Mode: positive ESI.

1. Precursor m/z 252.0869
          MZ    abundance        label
     118.065           50     C8H8N+
     120.081          999 C8H10N+ phenylalanine immonium
     121.084           97
     136.076           68   C8H10NO+
     146.060          155    C9H8NO+
     166.086           36
     188.071          365 C11H10NO2+ (loss of CH2O2 + H2O)
     189.074           47
     206.081          959 C11H12NO3+ (loss of CH2O2)
     207.085          127
Result: Likely n-carboxyacetyl-d-phenylalanine, O=C(O)CC(=O)NC(Cc1ccccc1)C(=O)O (C12H13NO5, [M+H]+). Class: Carboxylic acids and derivatives. Retention 153 s.
Ranked candidates for C12H13NO5 [M+H]+: 0.75 n-carboxyacetyl-d-phenylalanine, O=C(O)CC(=O)NC(Cc1ccccc1)C(=O)O; 0.25 none of these

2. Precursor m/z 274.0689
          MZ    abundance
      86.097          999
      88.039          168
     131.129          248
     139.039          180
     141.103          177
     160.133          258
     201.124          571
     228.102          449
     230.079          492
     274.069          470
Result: Ion formula C12H13NNaO5+; adduct and structure open. This ion alone may not settle the call. Retention 154 s.

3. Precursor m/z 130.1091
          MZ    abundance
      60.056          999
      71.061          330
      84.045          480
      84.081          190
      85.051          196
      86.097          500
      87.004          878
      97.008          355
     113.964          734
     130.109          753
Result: Ion C4H12N5+, likely [M+H]+ of C4H11N5; structure open. Retention 155 s.

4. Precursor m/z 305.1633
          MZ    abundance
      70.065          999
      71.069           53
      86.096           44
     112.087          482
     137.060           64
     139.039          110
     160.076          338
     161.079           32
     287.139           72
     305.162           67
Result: By mass alone: 112.087 C5H10N3+, 70.065 C4H8N+. Possible markers: 70.065 (proline immonium). Retention 157 s.

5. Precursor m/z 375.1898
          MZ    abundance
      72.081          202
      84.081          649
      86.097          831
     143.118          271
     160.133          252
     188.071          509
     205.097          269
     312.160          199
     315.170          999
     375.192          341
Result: By mass alone: 160.133 C8H18NO2+, 143.118 C7H15N2O+, 86.097 C5H12N+, 84.081 C5H10N+, 72.081 C4H10N+. Possible markers: 86.097 (leucine or isoleucine immonium), 84.081 (lysine or pipecolate immonium). Retention 158 s.

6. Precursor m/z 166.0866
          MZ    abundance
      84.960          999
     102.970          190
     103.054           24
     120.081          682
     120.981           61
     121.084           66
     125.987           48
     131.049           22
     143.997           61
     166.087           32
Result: Likely Phenylalanine, NC(Cc1ccccc1)C(=O)O (C9H11NO2, [M+H]+). Much of the strong signal is not assigned to this ion. Retention 158 s.

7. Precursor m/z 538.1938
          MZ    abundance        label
      70.065          106     C4H8N+
      72.081           44    C4H10N+
      86.097           45    C5H12N+
      97.029          999    C5H5O2+
      98.032           71
     106.029           55    C6H4NO+
     116.071           52  C5H10NO2+
     183.150           84
     211.144           76
     220.061          171 C11H10NO4+
Result: Tentatively O=C(OCC1(O)COC(OC2C(Oc3ccc(CCO)cc3)OC(CO)C(O)C2O)C1O)c1cccnc1 or a related isomer (C25H31NO12, [M+H]+). Retention 159 s.
Ranked candidates for C25H31NO12 [M+H]+: 0.51 O=C(OCC1(O)COC(OC2C(Oc3ccc(CCO)cc3)OC(CO)C(O)C2O)C1O)c1cccnc1; 0.08 O=C(OCC1(O)COC(OC2C(Oc3ccc(CCO)cc3)OC(CO)C(O)C2O)C1O)c1ccccn1; 0.41 none of these

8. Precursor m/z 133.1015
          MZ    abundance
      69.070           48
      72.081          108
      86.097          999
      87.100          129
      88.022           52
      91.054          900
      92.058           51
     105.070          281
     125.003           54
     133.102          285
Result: Mass differences fit C2H4 to 105.070, C3H6 to 91.054. By mass alone: 105.070 C8H9+, 91.054 C7H7+. Possible markers: 91.054 (benzyl or tropylium). Retention 160 s.

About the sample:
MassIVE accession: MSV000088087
